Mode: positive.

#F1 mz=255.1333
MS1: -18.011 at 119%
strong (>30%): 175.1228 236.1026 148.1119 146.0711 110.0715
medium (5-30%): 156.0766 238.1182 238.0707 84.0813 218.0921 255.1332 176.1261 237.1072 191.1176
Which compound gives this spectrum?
Tentative composition C12H19N2O4+. Another ion of the same compound would help confirm this. Elutes at 337 s. Collision energy 30.

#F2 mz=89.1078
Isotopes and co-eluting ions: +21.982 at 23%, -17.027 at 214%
strong (>30%): 72.0814 [C4H10N+ loss of NH3]
medium (5-30%): 87.1003 70.0739
weak (<5%): 73.0848
What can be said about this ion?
Ion C4H13N2+, likely [M+H]+ of C4H12N2; structure open. Elutes at 333 s. Collision energy 30.
Chance of each structure for C4H12N2 [M+H]+: Putrescine, NCCCCN: 0.25; 1,1-Dimethylethylenediamine, CN(C)CCN: 0.07; 3-aminopropyl(methanidyl)azanium, [CH2-][NH2+]CCCN: 0.04; other: 0.64

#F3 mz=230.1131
strong (>30%): 230.1130 [C9H16N3O4+ precursor] 183.0914 184.1078 [C8H14N3O2+ loss of CH2O2] 132.0113 125.0709 [C6H9N2O+ loss of C3H7NO3] 213.0866 [C9H13N2O4+ loss of NH3] 151.9832 158.0963
medium (5-30%): 70.0658 [C4H8N+ loss of C5H8N2O4] 72.0815 [C4H10N+ loss of C5H6N2O4] 159.0915 99.0920 [C5H11N2+ loss of C4H5NO4] 84.0813 [C5H10N+ loss of C4H6N2O4] 195.0761 [C9H11N2O3+ loss of H2O + NH3]
What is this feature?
Tentative composition C9H16N3O4+. The spectrum may be mixed. Elutes at 334 s. Collision energy 30.

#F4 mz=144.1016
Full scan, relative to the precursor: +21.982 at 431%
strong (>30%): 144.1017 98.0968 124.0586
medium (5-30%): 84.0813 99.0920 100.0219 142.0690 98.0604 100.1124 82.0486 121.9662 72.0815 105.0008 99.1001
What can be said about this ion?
Composition C7H14NO2+; not identified further. Elutes at 335 s. Collision energy 30.

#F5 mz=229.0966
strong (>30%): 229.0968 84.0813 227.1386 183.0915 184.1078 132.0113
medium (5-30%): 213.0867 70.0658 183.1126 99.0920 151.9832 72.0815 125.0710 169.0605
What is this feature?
Composition C13H13N2O2+; not identified further. Another ion of the same compound would help confirm this. Elutes at 334 s. Collision energy 30.

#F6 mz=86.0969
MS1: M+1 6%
strong (>30%): 86.0969 [C5H12N+ precursor] 69.0706 [C5H9+ loss of NH3]
medium (5-30%): 57.0582
weak (<5%): 70.0739 56.0503 [C3H6N+ loss of C2H6] 58.0660
Annotation?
Ion C5H12N+, likely [M+H]+ of C5H11N; structure open. Elutes at 336 s. Collision energy 30.

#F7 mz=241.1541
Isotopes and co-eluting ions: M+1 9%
strong (>30%): 241.1542 [C12H21N2O3+ precursor]
weak (<5%): 120.0389 181.0968 [C9H13N2O2+ loss of C3H8O] 199.1074 [C9H15N2O3+ loss of C3H6] 197.1282 [C10H17N2O2+ loss of C2H4O] 70.0658 [C4H8N+ loss of C8H13NO3] 196.1078 78.9677 84.0812 [C5H10N+ loss of C7H11NO3] 118.0322 155.0813 [C7H11N2O2+ loss of C5H10O] 225.1229 [C11H17N2O3+ loss of CH4] 113.0712 [C5H9N2O+ loss of C7H12O2] 224.1027
Best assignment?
Tentative composition C12H21N2O3+. The call may need more than this one scan. Elutes at 337 s. Collision energy 30.

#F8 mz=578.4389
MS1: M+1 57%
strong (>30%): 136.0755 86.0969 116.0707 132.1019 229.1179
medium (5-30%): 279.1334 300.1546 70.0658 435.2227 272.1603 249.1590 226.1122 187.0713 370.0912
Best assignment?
Small ions: 116.0707 C5H10NO2+, 86.0969 C5H12N+, 70.0658 C4H8N+. Possible markers: 86.0969 (leucine or isoleucine immonium), 70.0658 (proline immonium). Elutes at 331 s. Collision energy 30.

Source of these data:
Sample origin: Mus musculus gut microbiota
Instrument: Thermo Q Exactive Orbitrap
This injection: treatment: 13C-cellulose; time: 24 h; dose: 4 g/L; method: HILIC positive mode; material: culture medium of fecal microbiota; matrix: Media
Dataset: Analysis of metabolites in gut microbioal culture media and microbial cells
